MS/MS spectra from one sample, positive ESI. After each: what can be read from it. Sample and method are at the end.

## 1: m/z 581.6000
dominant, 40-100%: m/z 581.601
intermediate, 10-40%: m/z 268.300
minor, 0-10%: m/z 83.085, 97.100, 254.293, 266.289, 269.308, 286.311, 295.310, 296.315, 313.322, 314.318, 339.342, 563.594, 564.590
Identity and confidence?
Ranked ion formulas (unconfirmed): C37H77N2O2+ (65% of fragment height). Elutes at 10.0 min.

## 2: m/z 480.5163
dominant, 40-100%: m/z 480.516 [C32H66NO+ precursor]
intermediate, 10-40%: m/z 256.264 [C16H34NO+]
minor, 0-10%: m/z 85.099, 88.075 [C4H10NO+], 102.092 [C5H12NO+], 103.097, 144.143, 228.231 [C14H30NO+], 229.243, 257.268, 284.294 [C18H38NO+], 312.327 [C20H42NO+]
What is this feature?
Ion C32H66NO+, likely [M+H]+ of C32H65NO; structure open. Confidence 0.97. Elutes at 11.0 min.
Structure candidates for C32H65NO [M+H]+, most likely first: N-hexadecylhexadecanamide, CCCCCCCCCCCCCCCCNC(=O)CCCCCCCCCCCCCCC (0.30) | N-octadecyltetradecanamide, CCCCCCCCCCCCCCCCCCNC(=O)CCCCCCCCCCCCC (0.29) | N-tetradecyloctadecanamide, CCCCCCCCCCCCCCCCCC(=O)NCCCCCCCCCCCCCC (0.03) | something else (0.38)

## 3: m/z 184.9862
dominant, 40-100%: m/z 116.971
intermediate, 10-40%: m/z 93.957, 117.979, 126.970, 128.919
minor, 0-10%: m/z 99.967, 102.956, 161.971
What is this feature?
Reads as inorganic or metal-containing ion. Confidence 0.80. Elutes at 11.2 min.

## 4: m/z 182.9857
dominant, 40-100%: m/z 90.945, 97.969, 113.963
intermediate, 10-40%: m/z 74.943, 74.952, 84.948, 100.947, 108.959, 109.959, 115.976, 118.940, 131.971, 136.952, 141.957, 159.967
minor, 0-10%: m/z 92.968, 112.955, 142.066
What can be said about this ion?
Reads as inorganic or metal-containing ion. Confidence 0.80. Elutes at 11.3 min.

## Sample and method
Acquired on: Maxis II HD
Preparation in this study: Commercial lipid standards diluted in solvent, 5 uL injected, positive ion mode on a Maxis II HD qTOF.
Run type: standard
Method: positive mode, Maxis II HD qTOF
Dataset: Lipid standards and lipid mixtures
Repository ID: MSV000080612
